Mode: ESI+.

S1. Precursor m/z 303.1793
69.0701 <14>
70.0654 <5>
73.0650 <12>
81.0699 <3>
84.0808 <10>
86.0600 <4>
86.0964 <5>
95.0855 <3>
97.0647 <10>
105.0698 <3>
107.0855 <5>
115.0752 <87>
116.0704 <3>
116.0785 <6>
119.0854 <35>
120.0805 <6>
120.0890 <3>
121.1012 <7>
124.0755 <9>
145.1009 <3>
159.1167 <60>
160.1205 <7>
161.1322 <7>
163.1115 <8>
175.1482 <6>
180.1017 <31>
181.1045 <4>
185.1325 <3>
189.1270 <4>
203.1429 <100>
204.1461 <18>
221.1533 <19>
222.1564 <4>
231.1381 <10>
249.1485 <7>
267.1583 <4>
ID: Small ions: 161.1322 C12H17+, 159.1167 C12H15+, 121.1012 C9H13+, 120.0805 C8H10N+, 119.0854 C9H11+, 86.0964 C5H12N+, 84.0808 C5H10N+, 69.0701 C5H9+. It comes off at 2.5 min.

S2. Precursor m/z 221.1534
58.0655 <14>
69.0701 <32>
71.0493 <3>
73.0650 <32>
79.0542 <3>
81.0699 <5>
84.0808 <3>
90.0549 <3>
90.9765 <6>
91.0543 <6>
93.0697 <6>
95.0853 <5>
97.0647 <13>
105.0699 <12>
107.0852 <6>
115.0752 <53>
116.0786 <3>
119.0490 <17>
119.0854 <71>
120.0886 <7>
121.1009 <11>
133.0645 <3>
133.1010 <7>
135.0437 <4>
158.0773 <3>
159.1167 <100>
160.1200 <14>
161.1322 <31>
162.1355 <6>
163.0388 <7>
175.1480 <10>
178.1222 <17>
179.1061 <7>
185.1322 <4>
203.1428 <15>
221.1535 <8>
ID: Likely formula C14H20O2 ([M+H]+, ion C14H21O2+). (p = 0.89). It comes off at 2.5 min.
Peaks:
- 221.1535: precursor
- 203.1428: C14H19O+ (H2O lost)
- 185.1322: C14H17+ (2 H2O lost)
- 179.1061: C11H15O2+ (C3H6 lost)
- 175.1480: C13H19+ (CH2O2 lost)
- 161.1322: C12H17+ (C2H4O2 lost)
- 159.1167: C12H15+ (C2H6O2 lost)
- 133.1010: C10H13+ (C4H8O2 lost)
- 121.1009: C9H13+
- 119.0854: C9H11+
- 119.0490: C8H7O+
- 115.0752: C6H11O2+
- 107.0852: C8H11+
- 105.0699: C8H9+
- 97.0647: C6H9O+
- 95.0853: C7H11+
- 93.0697: C7H9+
- 91.0543: C7H7+
- 81.0699: C6H9+
- 73.0650: C4H9O+
- 69.0701: C5H9+

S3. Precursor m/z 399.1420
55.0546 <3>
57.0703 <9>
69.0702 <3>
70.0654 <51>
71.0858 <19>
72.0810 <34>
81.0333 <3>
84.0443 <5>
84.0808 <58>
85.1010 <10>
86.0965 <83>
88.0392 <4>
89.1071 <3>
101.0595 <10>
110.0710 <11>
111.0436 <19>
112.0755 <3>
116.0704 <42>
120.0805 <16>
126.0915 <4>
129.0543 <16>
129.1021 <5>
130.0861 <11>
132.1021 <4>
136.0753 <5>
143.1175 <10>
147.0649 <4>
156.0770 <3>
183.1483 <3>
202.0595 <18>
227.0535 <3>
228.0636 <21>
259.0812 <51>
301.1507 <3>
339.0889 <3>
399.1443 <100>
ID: Small ions: 120.0805 C8H10N+, 116.0704 C5H10NO2+, 86.0965 C5H12N+, 85.1010 C6H13+, 84.0808 C5H10N+, 84.0443 C4H6NO+, 72.0810 C4H10N+, 71.0858 C5H11+, 70.0654 C4H8N+, 57.0703 C4H9+. It comes off at 2.5 min.

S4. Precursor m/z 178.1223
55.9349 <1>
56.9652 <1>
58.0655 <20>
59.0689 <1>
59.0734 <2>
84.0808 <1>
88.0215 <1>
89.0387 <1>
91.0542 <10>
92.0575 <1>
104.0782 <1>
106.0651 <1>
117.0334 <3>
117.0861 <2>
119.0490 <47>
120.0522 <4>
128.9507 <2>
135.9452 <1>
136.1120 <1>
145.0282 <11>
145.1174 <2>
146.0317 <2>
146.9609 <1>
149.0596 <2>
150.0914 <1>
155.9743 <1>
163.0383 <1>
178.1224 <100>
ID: Likely formula C11H16NO ([M]+, ion C11H16NO+). A better scan would help confirm this. (p = 0.77). It comes off at 2.5 min.
Peaks:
- 178.1224: precursor
- 119.0490: C8H7O+ (C3H9N lost)
- 91.0542: C7H7+ (C4H9NO lost)
- 58.0655: C3H8N+
Chance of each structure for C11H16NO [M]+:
- (3-formylphenyl)methyl-trimethylazanium, C[N+](C)(C)Cc1cccc(C=O)c1, p=0.23
- trimethyl(phenacyl)azanium, C[N+](C)(C)CC(=O)c1ccccc1, p=0.13
- (2-formylphenyl)methyl-trimethylazanium, C[N+](C)(C)Cc1ccccc1C=O, p=0.08
- (4-formylphenyl)methyl-trimethylazanium, C[N+](C)(C)Cc1ccc(C=O)cc1, p=0.03
- other, p=0.53

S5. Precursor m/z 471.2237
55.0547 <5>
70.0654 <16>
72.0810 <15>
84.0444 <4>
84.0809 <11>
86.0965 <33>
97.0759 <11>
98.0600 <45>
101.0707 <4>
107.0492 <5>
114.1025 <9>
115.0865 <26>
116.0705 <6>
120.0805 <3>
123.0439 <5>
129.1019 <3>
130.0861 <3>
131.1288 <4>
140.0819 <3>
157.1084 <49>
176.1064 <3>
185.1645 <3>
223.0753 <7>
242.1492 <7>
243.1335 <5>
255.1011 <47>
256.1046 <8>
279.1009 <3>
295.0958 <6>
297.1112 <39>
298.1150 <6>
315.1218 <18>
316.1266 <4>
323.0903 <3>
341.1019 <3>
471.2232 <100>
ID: Small ions: 131.1288 C5H15N4+, 120.0805 C8H10N+, 116.0705 C5H10NO2+, 115.0865 C5H11N2O+, 101.0707 C4H9N2O+, 97.0759 C5H9N2+, 86.0965 C5H12N+, 84.0809 C5H10N+, 84.0444 C4H6NO+, 72.0810 C4H10N+, 70.0654 C4H8N+, 55.0547 C4H7+. It comes off at 2.5 min.

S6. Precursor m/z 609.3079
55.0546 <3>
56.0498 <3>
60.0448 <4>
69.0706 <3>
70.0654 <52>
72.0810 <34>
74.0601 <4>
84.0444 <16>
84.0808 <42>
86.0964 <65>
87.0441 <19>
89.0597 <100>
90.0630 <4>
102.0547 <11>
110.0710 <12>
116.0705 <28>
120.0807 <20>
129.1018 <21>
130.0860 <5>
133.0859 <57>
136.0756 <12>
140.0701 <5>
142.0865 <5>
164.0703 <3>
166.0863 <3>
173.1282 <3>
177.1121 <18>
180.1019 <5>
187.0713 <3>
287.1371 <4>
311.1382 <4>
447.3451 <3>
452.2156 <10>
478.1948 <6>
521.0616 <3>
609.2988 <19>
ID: Best ion formula, uncertain: C29H45N4O10+. A better scan would help confirm this. (p = 0.66). It comes off at 2.5 min.
Peaks:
- 478.1948: C26H28N3O6+
- 452.2156: C22H32N2O8+•
- 180.1019: C10H14NO2+
- 142.0865: C7H12NO2+
- 140.0701: C7H10NO2+
- 136.0756: C8H10NO+
- 133.0859: C6H13O3+
- 129.1018: C6H13N2O+
- 120.0807: C8H10N+
- 116.0705: C5H10NO2+
- 110.0710: C5H8N3+
- 102.0547: C4H8NO2+
- 89.0597: C4H9O2+
- 87.0441: C4H7O2+
- 86.0964: C5H12N+
- 84.0808: C5H10N+
- 84.0444: C4H6NO+
- 72.0810: C4H10N+
- 70.0654: C4H8N+

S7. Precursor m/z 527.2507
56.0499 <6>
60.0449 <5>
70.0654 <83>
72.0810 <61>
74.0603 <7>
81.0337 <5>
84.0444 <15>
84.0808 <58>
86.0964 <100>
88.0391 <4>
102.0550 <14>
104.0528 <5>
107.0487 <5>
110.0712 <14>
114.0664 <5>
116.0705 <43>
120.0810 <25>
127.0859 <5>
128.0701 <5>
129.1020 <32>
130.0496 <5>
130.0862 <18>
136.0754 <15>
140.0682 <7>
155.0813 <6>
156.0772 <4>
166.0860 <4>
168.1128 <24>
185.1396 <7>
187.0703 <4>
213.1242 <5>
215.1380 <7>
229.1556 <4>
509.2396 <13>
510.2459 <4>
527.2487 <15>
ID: Precursor loses H2O to 509.2396. Small ions: 130.0496 C5H8NO3+, 120.0810 C8H10N+, 116.0705 C5H10NO2+, 102.0550 C4H8NO2+, 86.0964 C5H12N+, 84.0808 C5H10N+, 84.0444 C4H6NO+, 74.0603 C3H8NO+, 72.0810 C4H10N+, 70.0654 C4H8N+, 56.0499 C3H6N+. It comes off at 2.5 min.

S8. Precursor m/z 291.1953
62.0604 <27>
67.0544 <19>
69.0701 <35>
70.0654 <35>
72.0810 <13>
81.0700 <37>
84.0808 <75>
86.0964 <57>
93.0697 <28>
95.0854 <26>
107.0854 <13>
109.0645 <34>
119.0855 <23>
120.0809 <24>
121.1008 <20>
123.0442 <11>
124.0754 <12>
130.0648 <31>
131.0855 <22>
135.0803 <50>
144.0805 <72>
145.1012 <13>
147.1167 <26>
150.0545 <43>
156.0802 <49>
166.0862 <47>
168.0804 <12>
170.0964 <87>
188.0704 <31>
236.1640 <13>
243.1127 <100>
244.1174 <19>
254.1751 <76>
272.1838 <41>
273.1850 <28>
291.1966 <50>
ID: Precursor loses H2O to 273.1850. Small ions: 147.1167 C11H15+, 145.1012 C11H13+, 131.0855 C10H11+, 121.1008 C9H13+, 119.0855 C9H11+, 107.0854 C8H11+, 95.0854 C7H11+, 93.0697 C7H9+, 86.0964 C5H12N+, 84.0808 C5H10N+, 81.0700 C6H9+, 72.0810 C4H10N+, 70.0654 C4H8N+, 69.0701 C5H9+, 67.0544 C5H7+, 62.0604 C2H8NO+. It comes off at 2.5 min.

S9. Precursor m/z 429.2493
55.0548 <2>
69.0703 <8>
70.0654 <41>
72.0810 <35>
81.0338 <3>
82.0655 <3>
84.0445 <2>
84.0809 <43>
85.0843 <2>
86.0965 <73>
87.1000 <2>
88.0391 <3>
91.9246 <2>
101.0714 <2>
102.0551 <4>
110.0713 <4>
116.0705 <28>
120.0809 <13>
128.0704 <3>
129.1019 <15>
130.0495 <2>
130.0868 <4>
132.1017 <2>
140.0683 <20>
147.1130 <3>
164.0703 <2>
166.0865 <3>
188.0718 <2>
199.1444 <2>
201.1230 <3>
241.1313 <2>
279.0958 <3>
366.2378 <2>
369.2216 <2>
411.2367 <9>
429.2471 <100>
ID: Candidate ion formulas, none certain: C23H33N4O4+, score 0.51. Top candidate: [M+H]+ of C23H32N4O4. Assuming C23H33N4O4+: fragment formulas: 411.2367 C23H31N4O3+, 166.0865 C9H12NO2+, 147.1130 C6H15N2O2+, 129.1019 C6H13N2O+, 128.0704 C6H10NO2+, 120.0809 C8H10N+, 116.0705 C5H10NO2+, 110.0713 C5H8N3+, 102.0551 C4H8NO2+, 86.0965 C5H12N+, 84.0809 C5H10N+, 82.0655 C5H8N+, 81.0338 C5H5O+, 72.0810 C4H10N+, 70.0654 C4H8N+, 69.0703 C5H9+. It comes off at 2.5 min.

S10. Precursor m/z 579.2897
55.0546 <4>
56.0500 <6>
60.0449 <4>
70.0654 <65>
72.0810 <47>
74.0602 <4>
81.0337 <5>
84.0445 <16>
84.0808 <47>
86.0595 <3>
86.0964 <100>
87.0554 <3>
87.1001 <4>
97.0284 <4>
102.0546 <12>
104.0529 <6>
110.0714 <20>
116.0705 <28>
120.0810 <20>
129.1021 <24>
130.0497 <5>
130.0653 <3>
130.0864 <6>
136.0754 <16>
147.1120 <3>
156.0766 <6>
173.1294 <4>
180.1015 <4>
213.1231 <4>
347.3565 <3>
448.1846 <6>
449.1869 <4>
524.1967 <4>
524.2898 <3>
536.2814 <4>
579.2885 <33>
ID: Small ions: 120.0810 C8H10N+, 116.0705 C5H10NO2+, 102.0546 C4H8NO2+, 86.0964 C5H12N+, 84.0808 C5H10N+, 84.0445 C4H6NO+, 72.0810 C4H10N+, 70.0654 C4H8N+, 56.0500 C3H6N+. It comes off at 2.5 min.

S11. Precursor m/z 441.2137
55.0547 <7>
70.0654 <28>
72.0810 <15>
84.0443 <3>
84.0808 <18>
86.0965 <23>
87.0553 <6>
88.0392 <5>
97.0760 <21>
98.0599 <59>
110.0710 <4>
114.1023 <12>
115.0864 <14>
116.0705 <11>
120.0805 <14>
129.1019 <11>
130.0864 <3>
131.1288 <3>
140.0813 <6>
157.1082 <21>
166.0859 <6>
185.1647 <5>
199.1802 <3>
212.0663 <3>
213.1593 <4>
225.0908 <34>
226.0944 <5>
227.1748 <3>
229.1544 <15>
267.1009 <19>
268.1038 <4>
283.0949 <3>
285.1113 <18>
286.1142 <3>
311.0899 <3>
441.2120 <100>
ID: Likely formula C23H28N4O5 ([M+H]+, ion C23H29N4O5+). (p = 0.76). It comes off at 2.5 min.
Peaks:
- 441.2120: precursor
- 285.1113: C17H17O4+
- 267.1009: C17H15O3+
- 229.1544: C11H21N2O3+
- 227.1748: C12H23N2O2+
- 225.0908: C15H13O2+
- 213.1593: C11H21N2O2+
- 212.0663: C8H10N3O4+
- 199.1802: C11H23N2O+
- 185.1647: C10H21N2O+
- 166.0859: C9H12NO2+
- 157.1082: C6H13N4O+
- 140.0813: C6H10N3O+
- 131.1288: C5H15N4+
- 129.1019: C6H13N2O+
- 120.0805: C8H10N+
- 116.0705: C5H10NO2+
- 115.0864: C5H11N2O+
- 114.1023: C5H12N3+
- 110.0710: C5H8N3+
- 98.0599: C5H8NO+
- 97.0760: C5H9N2+
- 88.0392: C3H6NO2+
- 87.0553: C3H7N2O+
- 86.0965: C5H12N+
- 84.0808: C5H10N+
- 84.0443: C4H6NO+
- 72.0810: C4H10N+
- 70.0654: C4H8N+
- 55.0547: C4H7+
Chance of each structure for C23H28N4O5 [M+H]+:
- N=C(N)NCCCCNC(=O)C1c2cc(CCC(=O)O)ccc2OC1c1ccc(O)cc1 (in silico), p=0.13
- N=C(N)NCCCCNC(=O)C1C(c2ccc(O)cc2)C(C(=O)O)C1c1ccc(O)cc1 (in silico), p=0.03
- other, p=0.84

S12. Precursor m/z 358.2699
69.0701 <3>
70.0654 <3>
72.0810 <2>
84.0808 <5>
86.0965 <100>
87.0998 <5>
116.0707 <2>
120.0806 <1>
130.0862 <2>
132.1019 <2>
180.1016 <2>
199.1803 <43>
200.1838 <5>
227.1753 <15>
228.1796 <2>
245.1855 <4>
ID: Likely formula C18H35N3O4 ([M+H]+, ion C18H36N3O4+). (p = 0.99). It comes off at 2.5 min.
Peaks:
- 245.1855: C12H25N2O3+
- 227.1753: C12H23N2O2+
- 199.1803: C11H23N2O+
- 86.0965: C5H12N+
- 84.0808: C5H10N+
Chance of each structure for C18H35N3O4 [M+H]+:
- Leu-leu-leu, CC(C)CC(N)C(=O)NC(CC(C)C)C(=O)NC(CC(C)C)C(=O)O, p=0.15
- Ile-Ile-Ile, CCC(C)C(N)C(=O)NC(C(=O)NC(C(=O)O)C(C)CC)C(C)CC, p=0.04
- other, p=0.81

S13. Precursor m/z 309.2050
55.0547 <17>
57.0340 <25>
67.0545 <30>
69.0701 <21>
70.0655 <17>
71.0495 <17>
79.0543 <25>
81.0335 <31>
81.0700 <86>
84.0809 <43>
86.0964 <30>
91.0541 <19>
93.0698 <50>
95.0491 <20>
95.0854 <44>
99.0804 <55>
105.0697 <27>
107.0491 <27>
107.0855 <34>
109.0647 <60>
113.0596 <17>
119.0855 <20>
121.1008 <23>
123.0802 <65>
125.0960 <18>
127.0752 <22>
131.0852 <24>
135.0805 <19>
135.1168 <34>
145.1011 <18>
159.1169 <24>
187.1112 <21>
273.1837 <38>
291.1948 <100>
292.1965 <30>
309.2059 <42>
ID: Precursor loses H2O to 291.1948, 2 H2O to 273.1837. Small ions: 159.1169 C12H15+, 145.1011 C11H13+, 135.1168 C10H15+, 131.0852 C10H11+, 121.1008 C9H13+, 119.0855 C9H11+, 107.0855 C8H11+, 105.0697 C8H9+, 95.0854 C7H11+, 93.0698 C7H9+, 91.0541 C7H7+, 86.0964 C5H12N+, 84.0809 C5H10N+, 81.0700 C6H9+, 79.0543 C6H7+, 71.0495 C4H7O+, 70.0655 C4H8N+, 69.0701 C5H9+, 67.0545 C5H7+, 57.0340 C3H5O+, 55.0547 C4H7+. It comes off at 2.5 min.

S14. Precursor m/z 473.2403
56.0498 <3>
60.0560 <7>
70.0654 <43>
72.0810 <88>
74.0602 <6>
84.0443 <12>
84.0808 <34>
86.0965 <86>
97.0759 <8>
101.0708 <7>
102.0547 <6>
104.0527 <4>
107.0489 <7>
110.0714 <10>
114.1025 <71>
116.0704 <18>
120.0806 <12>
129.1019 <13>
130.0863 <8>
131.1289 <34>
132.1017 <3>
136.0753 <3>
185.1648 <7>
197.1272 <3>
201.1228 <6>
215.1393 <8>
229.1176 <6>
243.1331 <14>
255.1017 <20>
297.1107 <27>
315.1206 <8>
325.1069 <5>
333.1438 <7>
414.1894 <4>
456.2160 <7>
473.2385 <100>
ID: Likely formula C24H32N4O6 ([M+H]+, ion C24H33N4O6+). A better scan would help confirm this. (p = 0.80). It comes off at 2.5 min.
Peaks:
- 473.2385: precursor
- 333.1438: C17H21N2O5+
- 325.1069: C19H17O5+
- 255.1017: C16H15O3+
- 243.1331: C11H19N2O4+
- 229.1176: C10H17N2O4+
- 215.1393: C10H19N2O3+
- 201.1228: C9H17N2O3+
- 185.1648: C10H21N2O+
- 131.1289: C5H15N4+
- 129.1019: C6H13N2O+
- 120.0806: C8H10N+
- 116.0704: C5H10NO2+
- 114.1025: C5H12N3+
- 110.0714: C5H8N3+
- 107.0489: C7H7O+
- 102.0547: C4H8NO2+
- 101.0708: C4H9N2O+
- 97.0759: C5H9N2+
- 86.0965: C5H12N+
- 84.0808: C5H10N+
- 84.0443: C4H6NO+
- 74.0602: C3H8NO+
- 72.0810: C4H10N+
- 70.0654: C4H8N+

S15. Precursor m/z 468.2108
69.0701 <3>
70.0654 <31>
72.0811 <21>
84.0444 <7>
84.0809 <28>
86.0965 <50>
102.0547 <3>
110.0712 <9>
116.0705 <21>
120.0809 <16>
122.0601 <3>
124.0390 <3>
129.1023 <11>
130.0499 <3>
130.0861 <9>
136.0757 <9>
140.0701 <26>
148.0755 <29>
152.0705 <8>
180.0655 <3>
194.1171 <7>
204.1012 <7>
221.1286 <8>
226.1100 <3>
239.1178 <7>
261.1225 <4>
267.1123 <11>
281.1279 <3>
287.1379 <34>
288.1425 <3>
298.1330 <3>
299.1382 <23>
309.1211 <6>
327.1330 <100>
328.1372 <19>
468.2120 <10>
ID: Best ion formula, uncertain: C23H31N3NaO6+. This ion alone may not settle the call. (p = 0.83). It comes off at 2.5 min.
Peaks:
- 468.2120: precursor
- 267.1123: C16H15N2O2+
- 239.1178: C15H15N2O+
- 204.1012: C12H14NO2+
- 194.1171: C11H16NO2+
- 152.0705: C8H10NO2+
- 148.0755: C9H10NO+
- 140.0701: C7H10NO2+
- 136.0757: C8H10NO+
- 129.1023: C6H13N2O+
- 120.0809: C8H10N+
- 116.0705: C5H10NO2+
- 110.0712: C5H8N3+
- 86.0965: C5H12N+
- 84.0809: C5H10N+
- 84.0444: C4H6NO+
- 72.0811: C4H10N+
- 70.0654: C4H8N+

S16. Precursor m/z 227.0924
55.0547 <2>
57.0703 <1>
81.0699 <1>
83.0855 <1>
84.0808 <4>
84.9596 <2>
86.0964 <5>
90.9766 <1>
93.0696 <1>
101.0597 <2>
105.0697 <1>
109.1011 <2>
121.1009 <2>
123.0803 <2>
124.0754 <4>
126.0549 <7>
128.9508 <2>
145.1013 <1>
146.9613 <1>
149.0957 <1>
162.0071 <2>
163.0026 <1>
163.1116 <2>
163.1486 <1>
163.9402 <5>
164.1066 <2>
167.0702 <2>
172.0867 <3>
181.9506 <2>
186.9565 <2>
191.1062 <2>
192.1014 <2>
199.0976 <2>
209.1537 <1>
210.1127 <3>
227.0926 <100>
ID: Precursor loses CO to 199.0976. Small ions: 121.1009 C9H13+, 109.1011 C8H13+, 105.0697 C8H9+, 93.0696 C7H9+, 86.0964 C5H12N+, 84.0808 C5H10N+, 83.0855 C6H11+, 81.0699 C6H9+, 57.0703 C4H9+, 55.0547 C4H7+. It comes off at 2.6 min.

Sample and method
Sample origin: Mus musculus
Instrument: Q Exactive
Study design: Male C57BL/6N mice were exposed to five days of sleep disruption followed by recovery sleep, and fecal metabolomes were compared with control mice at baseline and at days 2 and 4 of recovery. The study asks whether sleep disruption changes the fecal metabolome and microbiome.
Method: C18 UHPLC, Q Exactive, positive mode
Strain: C57BL/6N
Material: feces
Dataset: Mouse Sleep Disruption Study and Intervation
Tags: Sleep Disruption
